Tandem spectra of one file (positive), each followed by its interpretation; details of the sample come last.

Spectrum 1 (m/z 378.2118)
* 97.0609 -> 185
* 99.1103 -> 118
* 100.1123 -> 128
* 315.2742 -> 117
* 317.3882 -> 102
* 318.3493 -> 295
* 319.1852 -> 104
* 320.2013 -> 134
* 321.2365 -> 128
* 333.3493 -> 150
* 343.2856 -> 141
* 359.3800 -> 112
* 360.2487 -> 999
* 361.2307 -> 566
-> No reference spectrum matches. Formula: undetermined. Fragments with one fitting formula: 100.1123 C6H14N+. RT 4934 s.

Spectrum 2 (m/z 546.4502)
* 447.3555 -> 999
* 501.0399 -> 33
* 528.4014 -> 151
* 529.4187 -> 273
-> Ion formula probably C34H60NO4+. A better scan would help confirm this. Some main peaks are unassigned, so the spectrum may be mixed. RT 4940 s.

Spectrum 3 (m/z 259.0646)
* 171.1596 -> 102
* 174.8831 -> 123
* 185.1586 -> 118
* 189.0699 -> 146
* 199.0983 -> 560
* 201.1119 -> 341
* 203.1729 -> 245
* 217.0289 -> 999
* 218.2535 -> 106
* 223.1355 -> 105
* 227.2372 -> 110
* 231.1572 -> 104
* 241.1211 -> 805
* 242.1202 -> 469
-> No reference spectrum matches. Formula: undetermined. RT 4949 s.

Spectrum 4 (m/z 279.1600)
* 95.0856 -> 191 = C7H11+
* 109.1012 -> 267 = C8H13+
* 116.9682 -> 169
* 121.1014 -> 238 = C9H13+
* 123.0810 -> 167 = C8H11O+
* 123.1165 -> 137 = C9H15+
* 135.1166 -> 146 = C10H15+
* 137.0959 -> 295 = C9H13O+
* 139.1115 -> 174 = C9H15O+
* 149.0232 -> 999 = C8H5O3+
* 149.1328 -> 153 = C11H17+
* 243.2111 -> 154
* 261.1785 -> 150
* 261.2199 -> 310
-> Likely formula C16H22O4 ([M+H]+, ion C16H23O4+). A better scan would help confirm this. Confidence 0.75. RT 4956 s.
Chance of each structure for C16H22O4 [M+H]+: 10% Dibutyl phthalate, CCCCOC(=O)c1ccccc1C(=O)OCCCC | 90% none of these

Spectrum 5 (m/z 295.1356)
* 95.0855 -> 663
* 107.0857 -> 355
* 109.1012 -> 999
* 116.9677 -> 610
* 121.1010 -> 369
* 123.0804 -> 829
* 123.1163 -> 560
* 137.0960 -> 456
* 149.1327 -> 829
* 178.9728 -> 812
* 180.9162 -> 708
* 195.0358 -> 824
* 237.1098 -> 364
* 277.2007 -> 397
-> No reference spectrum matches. Formula: undetermined. Fragments with one fitting formula: 149.1327 C11H17+, 137.0960 C9H13O+, 123.1163 C9H15+, 123.0804 C8H11O+, 121.1010 C9H13+, 109.1012 C8H13+, 107.0857 C8H11+, 95.0855 C7H11+. RT 4963 s.

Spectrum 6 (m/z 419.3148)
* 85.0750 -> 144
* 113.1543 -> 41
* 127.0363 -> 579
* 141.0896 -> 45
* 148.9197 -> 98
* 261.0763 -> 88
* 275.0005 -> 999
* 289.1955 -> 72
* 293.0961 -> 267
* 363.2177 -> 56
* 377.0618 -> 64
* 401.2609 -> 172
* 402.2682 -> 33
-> Ion formula C26H43O4+; adduct and structure open. A better scan would help confirm this. Some main peaks are unassigned, so the spectrum may be mixed. RT 4965 s.

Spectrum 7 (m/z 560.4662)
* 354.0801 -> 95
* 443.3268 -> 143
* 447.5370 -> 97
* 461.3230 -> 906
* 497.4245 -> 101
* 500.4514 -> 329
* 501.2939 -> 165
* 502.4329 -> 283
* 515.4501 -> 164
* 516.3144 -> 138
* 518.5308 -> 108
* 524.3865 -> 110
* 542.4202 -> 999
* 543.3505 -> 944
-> Ion formula probably C35H62NO4+. A better scan would help confirm this. Some main peaks are unassigned, so the spectrum may be mixed. RT 4970 s.

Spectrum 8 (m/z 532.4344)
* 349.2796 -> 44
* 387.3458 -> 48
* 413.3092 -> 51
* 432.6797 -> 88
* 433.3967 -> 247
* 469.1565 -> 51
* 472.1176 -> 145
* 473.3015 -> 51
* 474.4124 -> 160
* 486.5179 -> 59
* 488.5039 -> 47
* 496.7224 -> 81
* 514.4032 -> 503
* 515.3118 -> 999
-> Ion formula probably C33H58NO4+. A better scan would help confirm this. RT 4975 s.

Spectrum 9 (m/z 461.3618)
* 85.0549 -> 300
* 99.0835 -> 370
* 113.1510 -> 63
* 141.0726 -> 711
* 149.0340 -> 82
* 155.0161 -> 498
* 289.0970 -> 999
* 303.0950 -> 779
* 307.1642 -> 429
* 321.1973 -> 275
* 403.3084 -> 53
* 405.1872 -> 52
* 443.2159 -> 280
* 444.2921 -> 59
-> Ion formula C29H49O4+; adduct and structure open. A better scan would help confirm this. Some main peaks are unassigned, so the spectrum may be mixed. RT 4977 s.

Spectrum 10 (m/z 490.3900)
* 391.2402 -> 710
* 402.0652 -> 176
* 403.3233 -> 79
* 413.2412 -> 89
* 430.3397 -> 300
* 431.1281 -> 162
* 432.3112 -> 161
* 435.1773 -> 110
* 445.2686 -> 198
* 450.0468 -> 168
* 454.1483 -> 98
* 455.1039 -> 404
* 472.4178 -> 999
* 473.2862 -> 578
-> Ion formula probably C30H52NO4+. A better scan would help confirm this. Some main peaks are unassigned, so the spectrum may be mixed. RT 4982 s.

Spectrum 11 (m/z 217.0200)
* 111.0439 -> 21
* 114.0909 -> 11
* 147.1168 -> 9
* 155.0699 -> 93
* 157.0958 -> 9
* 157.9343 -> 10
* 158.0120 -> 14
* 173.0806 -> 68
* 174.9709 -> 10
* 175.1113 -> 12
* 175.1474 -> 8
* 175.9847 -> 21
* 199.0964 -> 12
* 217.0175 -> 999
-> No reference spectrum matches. Formula: undetermined. RT 4983 s.

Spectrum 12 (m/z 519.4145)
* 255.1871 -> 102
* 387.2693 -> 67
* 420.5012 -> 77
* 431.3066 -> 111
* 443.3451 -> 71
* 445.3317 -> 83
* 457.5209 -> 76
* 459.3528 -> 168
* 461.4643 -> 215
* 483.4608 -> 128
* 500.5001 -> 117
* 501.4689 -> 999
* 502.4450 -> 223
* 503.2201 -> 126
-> Ion formula probably C31H55N2O4+. A better scan would help confirm this. Some main peaks are unassigned, so the spectrum may be mixed. RT 4993 s.

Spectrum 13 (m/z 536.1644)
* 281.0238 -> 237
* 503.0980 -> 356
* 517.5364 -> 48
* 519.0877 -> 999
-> Reads as siloxane background ion. A better scan would help confirm this. Confidence 0.93. RT 4994 s.

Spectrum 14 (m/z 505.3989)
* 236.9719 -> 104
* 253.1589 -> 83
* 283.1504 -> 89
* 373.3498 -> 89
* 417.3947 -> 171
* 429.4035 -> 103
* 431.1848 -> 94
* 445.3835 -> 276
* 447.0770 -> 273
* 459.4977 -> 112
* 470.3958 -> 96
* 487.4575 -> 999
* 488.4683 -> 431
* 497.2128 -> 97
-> Ion formula probably C30H53N2O4+. A better scan would help confirm this. Some main peaks are unassigned, so the spectrum may be mixed. RT 5001 s.

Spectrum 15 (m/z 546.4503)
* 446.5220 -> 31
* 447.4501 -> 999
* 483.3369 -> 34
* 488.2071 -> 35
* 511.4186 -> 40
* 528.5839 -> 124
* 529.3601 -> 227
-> Ion formula probably C34H60NO4+. A better scan would help confirm this. Some main peaks are unassigned, so the spectrum may be mixed. RT 5002 s.

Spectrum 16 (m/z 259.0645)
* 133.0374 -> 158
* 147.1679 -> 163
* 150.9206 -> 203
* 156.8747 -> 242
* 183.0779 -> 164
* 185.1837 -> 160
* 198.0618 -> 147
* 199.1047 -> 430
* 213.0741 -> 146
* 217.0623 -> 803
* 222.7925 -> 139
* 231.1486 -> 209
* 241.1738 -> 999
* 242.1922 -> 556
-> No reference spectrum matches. Formula: undetermined. RT 5007 s.

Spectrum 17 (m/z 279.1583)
* 95.0857 -> 195 = C7H11+
* 109.1012 -> 204 = C8H13+
* 116.9682 -> 159
* 121.1012 -> 208 = C9H13+
* 123.0804 -> 248 = C8H11O+
* 123.1165 -> 201 = C9H15+
* 137.0961 -> 306 = C9H13O+
* 137.1327 -> 141 = C10H17+
* 149.0232 -> 999 = C8H5O3+
* 163.1120 -> 135 = C11H15O+
* 163.1485 -> 120 = C12H19+
* 261.1393 -> 123
* 261.1744 -> 135
* 261.2193 -> 266
-> Likely formula C16H22O4 ([M+H]+, ion C16H23O4+). Likely class: Benzene and substituted derivatives. Confidence 0.89. RT 5016 s.
Chance of each structure for C16H22O4 [M+H]+: 20% Dibutyl phthalate, CCCCOC(=O)c1ccccc1C(=O)OCCCC | 3% Diisobutyl phthalate, CC(C)COC(=O)c1ccccc1C(=O)OCC(C)C | 77% none of these

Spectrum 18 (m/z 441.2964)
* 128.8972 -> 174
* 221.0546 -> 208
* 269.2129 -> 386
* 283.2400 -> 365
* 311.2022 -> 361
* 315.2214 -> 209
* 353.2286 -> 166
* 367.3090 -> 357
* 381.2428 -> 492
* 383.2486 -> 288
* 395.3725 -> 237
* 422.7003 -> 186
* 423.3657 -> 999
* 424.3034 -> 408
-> Ion formula C26H42NaO4+; adduct and structure open. This ion alone may not settle the call. RT 5021 s.

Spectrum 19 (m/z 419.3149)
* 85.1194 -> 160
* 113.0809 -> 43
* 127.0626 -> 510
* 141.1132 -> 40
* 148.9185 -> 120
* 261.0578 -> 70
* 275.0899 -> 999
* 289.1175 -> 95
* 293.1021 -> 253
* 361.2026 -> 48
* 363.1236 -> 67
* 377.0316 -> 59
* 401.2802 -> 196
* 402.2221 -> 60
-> Ion formula C26H43O4+; adduct and structure open. A better scan would help confirm this. Some main peaks are unassigned, so the spectrum may be mixed. RT 5026 s.

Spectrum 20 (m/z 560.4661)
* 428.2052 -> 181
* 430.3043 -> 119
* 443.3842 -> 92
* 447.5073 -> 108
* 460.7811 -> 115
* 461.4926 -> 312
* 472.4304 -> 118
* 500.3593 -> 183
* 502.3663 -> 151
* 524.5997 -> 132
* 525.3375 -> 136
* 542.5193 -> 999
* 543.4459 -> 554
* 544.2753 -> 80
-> Ion formula probably C35H62NO4+. A better scan would help confirm this. RT 5032 s.

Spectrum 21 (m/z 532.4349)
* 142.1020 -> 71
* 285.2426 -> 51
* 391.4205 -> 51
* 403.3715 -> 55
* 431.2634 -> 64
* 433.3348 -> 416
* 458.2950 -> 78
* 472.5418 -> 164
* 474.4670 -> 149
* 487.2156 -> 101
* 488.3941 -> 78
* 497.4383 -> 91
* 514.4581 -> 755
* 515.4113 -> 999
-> Ion formula probably C33H58NO4+. RT 5035 s.

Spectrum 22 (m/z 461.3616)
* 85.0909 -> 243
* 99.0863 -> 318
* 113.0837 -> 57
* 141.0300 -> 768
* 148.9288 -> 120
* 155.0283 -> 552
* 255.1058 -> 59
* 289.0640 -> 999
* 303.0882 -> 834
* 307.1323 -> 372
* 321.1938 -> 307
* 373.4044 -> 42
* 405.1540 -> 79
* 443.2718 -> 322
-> Ion formula C29H49O4+; adduct and structure open. A better scan would help confirm this. Some main peaks are unassigned, so the spectrum may be mixed. RT 5038 s.

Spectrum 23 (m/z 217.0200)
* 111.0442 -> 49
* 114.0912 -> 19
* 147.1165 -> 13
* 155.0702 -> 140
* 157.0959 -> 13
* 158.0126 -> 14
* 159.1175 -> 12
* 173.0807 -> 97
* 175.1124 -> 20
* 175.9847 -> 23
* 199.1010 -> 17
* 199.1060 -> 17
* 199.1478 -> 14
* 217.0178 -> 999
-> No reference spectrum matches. Formula: undetermined. RT 5046 s.

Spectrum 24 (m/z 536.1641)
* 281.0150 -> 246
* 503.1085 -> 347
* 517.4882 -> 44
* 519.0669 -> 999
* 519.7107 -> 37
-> Reads as siloxane background ion. A better scan would help confirm this. Confidence 0.93. RT 5055 s.

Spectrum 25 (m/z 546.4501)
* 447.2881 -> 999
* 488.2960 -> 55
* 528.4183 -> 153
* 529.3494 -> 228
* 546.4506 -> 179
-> Ion formula probably C34H60NO4+. A better scan would help confirm this. Some main peaks are unassigned, so the spectrum may be mixed. RT 5062 s.

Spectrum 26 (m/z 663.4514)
* 427.0626 -> 32
* 439.2025 -> 151 = C26H32O4P+
* 495.2654 -> 999 = C30H40O4P+
* 551.3273 -> 635 = C34H48O4P+
* 607.3899 -> 160 = C38H56O4P+
-> Likely Tris(2,4-di-tert-butylphenyl)phosphate, CC(C)(C)c1ccc(OP(=O)(Oc2ccc(C(C)(C)C)cc2C(C)(C)C)Oc2ccc(C(C)(C)C)cc2C(C)(C)C)c(C(C)(C)C)c1 (C42H63O4P, [M+H]+). Likely class: Organic phosphoric acids and derivatives. Confidence 0.80. RT 5067 s.
Chance of each structure for C42H63O4P [M+H]+: 80% Tris(2,4-di-tert-butylphenyl)phosphate, CC(C)(C)c1ccc(OP(=O)(Oc2ccc(C(C)(C)C)cc2C(C)(C)C)Oc2ccc(C(C)(C)C)cc2C(C)(C)C)c(C(C)(C)C)c1 | 4% tris(3,5-ditert-butylphenyl) phosphate, CC(C)(C)c1cc(OP(=O)(Oc2cc(C(C)(C)C)cc(C(C)(C)C)c2)Oc2cc(C(C)(C)C)cc(C(C)(C)C)c2)cc(C(C)(C)C)c1 | 16% none of these

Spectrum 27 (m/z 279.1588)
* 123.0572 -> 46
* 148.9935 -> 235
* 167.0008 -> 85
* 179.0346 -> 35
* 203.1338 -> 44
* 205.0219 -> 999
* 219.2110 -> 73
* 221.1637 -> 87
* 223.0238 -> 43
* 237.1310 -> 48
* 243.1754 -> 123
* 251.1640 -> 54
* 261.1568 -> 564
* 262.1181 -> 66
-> Ion formula C16H23O4+; adduct and structure open. A better scan would help confirm this. Some main peaks are unassigned, so the spectrum may be mixed. RT 5079 s.

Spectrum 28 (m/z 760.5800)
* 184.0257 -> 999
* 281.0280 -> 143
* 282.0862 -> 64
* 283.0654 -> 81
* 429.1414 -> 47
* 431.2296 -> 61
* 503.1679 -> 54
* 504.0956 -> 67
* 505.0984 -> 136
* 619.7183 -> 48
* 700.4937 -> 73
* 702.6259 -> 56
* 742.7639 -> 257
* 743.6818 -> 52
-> Ion formula probably C42H83NO8P+. A better scan would help confirm this. RT 5081 s.

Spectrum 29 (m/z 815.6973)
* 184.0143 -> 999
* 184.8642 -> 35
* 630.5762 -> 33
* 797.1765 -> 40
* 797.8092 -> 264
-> Ion formula probably C47H96N2O6P+. A better scan would help confirm this. RT 5084 s.

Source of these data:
Sample origin: Mus musculus
Mass spectrometer: LTQ Orbitrap Velos
Preparation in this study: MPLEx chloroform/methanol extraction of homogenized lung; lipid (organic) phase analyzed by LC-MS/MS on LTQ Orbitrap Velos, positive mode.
Sample: time: 4 days; material: lung; method: lipidomics LC-MS/MS positive mode, LTQ Orbitrap Velos
Project: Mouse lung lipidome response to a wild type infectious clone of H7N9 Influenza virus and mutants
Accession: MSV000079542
